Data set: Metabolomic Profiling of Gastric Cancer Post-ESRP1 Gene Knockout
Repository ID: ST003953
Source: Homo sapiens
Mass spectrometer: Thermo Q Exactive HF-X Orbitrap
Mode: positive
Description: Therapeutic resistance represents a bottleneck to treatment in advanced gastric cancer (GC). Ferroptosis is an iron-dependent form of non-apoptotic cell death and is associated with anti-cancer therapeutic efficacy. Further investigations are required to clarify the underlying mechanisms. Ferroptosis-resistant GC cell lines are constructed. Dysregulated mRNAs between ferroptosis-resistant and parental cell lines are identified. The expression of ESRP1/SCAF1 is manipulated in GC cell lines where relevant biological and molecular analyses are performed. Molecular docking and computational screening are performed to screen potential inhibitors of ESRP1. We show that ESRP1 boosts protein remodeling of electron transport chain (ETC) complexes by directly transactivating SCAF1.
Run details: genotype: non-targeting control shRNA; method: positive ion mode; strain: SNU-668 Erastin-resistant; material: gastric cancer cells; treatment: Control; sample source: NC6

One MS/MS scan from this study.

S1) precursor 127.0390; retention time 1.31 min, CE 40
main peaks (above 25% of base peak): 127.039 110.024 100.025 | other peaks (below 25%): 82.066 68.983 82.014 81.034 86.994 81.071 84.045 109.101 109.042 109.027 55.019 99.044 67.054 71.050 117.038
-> Composition C6H7O3+; not identified further. This scan alone may not settle the call. The spectrum may be mixed.
